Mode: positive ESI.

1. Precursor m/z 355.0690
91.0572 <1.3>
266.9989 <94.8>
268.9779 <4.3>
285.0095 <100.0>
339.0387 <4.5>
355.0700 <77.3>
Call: Likely siloxane background ion. Confidence 0.95. Retention time: 1225 s.

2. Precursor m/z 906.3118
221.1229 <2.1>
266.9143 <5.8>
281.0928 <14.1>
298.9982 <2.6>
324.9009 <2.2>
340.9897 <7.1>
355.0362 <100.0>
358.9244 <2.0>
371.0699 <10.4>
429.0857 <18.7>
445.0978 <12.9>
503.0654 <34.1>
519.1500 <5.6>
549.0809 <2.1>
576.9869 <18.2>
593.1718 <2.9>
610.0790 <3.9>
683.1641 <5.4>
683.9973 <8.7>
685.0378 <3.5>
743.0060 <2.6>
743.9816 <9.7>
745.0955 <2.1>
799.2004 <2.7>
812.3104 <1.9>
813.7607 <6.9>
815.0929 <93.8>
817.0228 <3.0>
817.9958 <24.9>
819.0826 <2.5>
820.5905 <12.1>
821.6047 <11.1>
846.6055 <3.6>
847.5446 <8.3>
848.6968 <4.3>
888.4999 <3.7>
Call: Likely siloxane background ion. A better scan would help confirm this. Confidence 0.93. Retention time: 1291 s.

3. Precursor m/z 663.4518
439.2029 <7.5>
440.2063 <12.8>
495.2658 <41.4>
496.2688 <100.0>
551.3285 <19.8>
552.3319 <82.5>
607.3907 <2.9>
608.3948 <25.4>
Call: Likely Tris(2,4-di-tert-butylphenyl)phosphate, CC(C)(C)c1ccc(OP(=O)(Oc2ccc(C(C)(C)C)cc2C(C)(C)C)Oc2ccc(C(C)(C)C)cc2C(C)(C)C)c(C(C)(C)C)c1 (C42H63O4P, [M+H]+). Retention time: 1263 s.

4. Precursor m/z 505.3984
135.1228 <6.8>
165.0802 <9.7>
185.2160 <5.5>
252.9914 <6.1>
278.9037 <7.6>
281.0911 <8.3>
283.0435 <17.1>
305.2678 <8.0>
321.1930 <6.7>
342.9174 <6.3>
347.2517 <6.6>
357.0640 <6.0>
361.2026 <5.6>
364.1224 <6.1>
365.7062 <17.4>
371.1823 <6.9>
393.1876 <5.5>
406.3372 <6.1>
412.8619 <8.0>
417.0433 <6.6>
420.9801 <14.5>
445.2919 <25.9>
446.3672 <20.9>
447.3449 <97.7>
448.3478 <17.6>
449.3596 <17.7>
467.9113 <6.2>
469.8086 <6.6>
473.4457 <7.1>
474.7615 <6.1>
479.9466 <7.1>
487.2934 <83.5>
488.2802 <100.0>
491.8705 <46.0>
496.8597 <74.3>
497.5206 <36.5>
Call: Ion formula probably C30H53N2O4+. A better scan would help confirm this. Retention time: 1255 s.

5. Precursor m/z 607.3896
383.1405 <2.6>
439.2032 <25.0> "C26H32O4P+"
495.2655 <100.0> "C30H40O4P+"
551.3290 <28.0> "C34H48O4P+"
607.3916 <2.3> "precursor"
Call: Likely formula C38H55O4P ([M+H]+, ion C38H56O4P+). Likely class: Organic phosphoric acids and derivatives. Confidence 0.88. Retention time: 1264 s.
Candidates for C38H55O4P [M+H]+, with the chance of each: CC(C)(C)c1ccc(OP(=O)(Oc2ccc(C(C)(C)C)cc2C(C)(C)C)Oc2ccc(C(C)(C)C)cc2C(C)(C)C)cc1 (in silico): 0.16; (2-tert-butylphenyl) bis(2,4-ditert-butylphenyl) phosphate, CC(C)(C)c1ccc(OP(=O)(Oc2ccccc2C(C)(C)C)Oc2ccc(C(C)(C)C)cc2C(C)(C)C)c(C(C)(C)C)c1: 0.04; other: 0.80

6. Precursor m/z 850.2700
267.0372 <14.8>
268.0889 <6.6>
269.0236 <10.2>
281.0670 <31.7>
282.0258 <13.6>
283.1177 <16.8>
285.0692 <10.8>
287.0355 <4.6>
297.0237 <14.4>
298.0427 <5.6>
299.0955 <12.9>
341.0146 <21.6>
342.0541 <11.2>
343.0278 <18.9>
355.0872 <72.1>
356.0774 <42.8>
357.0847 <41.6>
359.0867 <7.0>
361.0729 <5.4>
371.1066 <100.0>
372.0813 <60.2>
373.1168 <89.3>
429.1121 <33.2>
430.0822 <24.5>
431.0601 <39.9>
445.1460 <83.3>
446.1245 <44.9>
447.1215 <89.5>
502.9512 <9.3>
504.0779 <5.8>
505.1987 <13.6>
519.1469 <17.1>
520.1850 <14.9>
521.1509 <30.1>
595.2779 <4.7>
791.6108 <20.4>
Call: Likely siloxane background ion. A better scan would help confirm this. Confidence 0.93. Retention time: 1275 s.

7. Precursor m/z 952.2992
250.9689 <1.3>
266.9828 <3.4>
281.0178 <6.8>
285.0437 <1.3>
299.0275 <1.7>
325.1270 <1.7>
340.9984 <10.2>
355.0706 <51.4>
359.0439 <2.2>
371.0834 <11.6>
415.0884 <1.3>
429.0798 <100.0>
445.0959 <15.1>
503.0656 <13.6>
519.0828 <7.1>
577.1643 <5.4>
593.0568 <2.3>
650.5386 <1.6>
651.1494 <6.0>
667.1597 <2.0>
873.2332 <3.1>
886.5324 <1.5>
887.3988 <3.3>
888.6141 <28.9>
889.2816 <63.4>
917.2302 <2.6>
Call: Likely siloxane background ion. A better scan would help confirm this. Confidence 0.93. Retention time: 1265 s.

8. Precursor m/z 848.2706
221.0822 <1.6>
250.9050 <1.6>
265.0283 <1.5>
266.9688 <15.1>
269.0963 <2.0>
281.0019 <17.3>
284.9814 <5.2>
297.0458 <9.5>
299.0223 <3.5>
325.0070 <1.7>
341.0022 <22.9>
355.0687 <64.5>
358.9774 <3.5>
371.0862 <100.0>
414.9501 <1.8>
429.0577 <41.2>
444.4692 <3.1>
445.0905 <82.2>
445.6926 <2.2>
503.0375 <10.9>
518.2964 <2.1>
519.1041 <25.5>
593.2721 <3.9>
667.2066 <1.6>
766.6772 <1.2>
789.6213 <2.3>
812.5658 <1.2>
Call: Likely siloxane background ion. A better scan would help confirm this. Confidence 0.93. Retention time: 1275 s.

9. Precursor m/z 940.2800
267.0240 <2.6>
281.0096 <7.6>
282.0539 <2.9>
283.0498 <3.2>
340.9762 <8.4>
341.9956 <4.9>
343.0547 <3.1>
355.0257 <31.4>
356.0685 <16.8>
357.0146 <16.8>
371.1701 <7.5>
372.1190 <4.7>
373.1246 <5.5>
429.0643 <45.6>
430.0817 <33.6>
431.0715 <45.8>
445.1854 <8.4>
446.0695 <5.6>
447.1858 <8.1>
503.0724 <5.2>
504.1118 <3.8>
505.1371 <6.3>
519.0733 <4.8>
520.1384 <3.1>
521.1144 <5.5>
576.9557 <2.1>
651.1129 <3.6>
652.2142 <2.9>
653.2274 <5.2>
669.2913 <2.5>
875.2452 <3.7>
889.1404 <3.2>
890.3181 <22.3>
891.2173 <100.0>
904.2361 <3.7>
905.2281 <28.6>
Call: Likely siloxane background ion. A better scan would help confirm this. Confidence 0.93. Retention time: 1220 s.

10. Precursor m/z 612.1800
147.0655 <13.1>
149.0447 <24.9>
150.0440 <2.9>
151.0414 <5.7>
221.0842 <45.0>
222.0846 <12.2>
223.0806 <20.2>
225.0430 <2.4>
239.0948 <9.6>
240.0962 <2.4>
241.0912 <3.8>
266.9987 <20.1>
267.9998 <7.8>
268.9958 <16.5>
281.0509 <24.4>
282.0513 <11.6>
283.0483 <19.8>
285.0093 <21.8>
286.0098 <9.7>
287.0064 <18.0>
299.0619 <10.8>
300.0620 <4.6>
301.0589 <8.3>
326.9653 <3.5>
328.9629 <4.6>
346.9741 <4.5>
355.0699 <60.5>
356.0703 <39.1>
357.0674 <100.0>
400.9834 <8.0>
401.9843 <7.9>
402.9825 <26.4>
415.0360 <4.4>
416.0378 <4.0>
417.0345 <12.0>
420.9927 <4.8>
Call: By mass alone: 149.0447 C5H9O5+, 147.0655 C6H11O4+. No formula scored well. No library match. Retention time: 1224 s.

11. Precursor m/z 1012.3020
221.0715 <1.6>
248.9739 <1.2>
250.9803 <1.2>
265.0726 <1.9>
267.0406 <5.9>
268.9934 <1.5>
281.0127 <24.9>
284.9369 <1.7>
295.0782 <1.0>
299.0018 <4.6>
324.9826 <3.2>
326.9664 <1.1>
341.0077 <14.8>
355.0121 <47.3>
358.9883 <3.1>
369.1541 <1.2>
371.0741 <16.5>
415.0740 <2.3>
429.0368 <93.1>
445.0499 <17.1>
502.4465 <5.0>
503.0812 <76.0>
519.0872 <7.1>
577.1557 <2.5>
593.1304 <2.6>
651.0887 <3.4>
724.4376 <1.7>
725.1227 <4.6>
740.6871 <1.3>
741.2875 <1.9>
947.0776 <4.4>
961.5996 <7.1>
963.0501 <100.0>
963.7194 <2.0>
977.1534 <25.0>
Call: Likely siloxane background ion. A better scan would help confirm this. Confidence 0.93. Retention time: 1290 s.

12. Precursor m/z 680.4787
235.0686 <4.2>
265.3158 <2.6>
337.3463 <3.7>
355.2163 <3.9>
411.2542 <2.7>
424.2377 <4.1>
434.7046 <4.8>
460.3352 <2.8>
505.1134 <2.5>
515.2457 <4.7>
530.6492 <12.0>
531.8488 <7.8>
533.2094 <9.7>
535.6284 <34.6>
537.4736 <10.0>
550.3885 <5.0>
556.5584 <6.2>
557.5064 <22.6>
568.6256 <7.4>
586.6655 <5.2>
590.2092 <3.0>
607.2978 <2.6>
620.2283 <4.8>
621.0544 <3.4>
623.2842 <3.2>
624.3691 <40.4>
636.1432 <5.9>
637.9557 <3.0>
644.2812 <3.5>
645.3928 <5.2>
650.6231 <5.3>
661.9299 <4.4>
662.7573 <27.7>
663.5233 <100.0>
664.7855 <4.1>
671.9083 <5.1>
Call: Ion formula probably C42H67NO4P+. This ion alone may not settle the call. Much of the strong signal is not assigned to this ion. Retention time: 1266 s.

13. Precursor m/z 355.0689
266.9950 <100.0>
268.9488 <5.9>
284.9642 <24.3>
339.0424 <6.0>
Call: Likely siloxane background ion. A better scan would help confirm this. Confidence 0.93. Retention time: 1289 s.

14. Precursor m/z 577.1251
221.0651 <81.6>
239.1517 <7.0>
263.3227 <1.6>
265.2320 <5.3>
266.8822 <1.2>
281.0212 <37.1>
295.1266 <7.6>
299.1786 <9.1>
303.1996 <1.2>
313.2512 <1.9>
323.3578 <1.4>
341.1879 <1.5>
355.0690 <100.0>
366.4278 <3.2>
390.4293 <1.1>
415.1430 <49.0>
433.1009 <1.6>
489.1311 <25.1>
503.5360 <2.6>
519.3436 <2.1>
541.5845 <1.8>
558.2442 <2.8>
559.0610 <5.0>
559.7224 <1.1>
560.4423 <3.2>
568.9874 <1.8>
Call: Likely siloxane background ion. A better scan would help confirm this. Confidence 0.93. Retention time: 1227 s.

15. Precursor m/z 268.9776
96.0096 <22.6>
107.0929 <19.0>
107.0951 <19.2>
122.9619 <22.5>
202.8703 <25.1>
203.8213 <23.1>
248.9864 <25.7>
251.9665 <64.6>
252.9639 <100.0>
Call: Likely inorganic or metal-containing ion. Confidence 0.80. Retention time: 1231 s.

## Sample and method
MS platform: LTQ Velos ETD
Study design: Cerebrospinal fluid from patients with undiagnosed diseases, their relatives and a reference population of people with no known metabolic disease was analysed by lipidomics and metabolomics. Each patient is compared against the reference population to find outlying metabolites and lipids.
Run type: pooled QC
Method: LC-MS/MS lipidomics, positive mode
Dataset: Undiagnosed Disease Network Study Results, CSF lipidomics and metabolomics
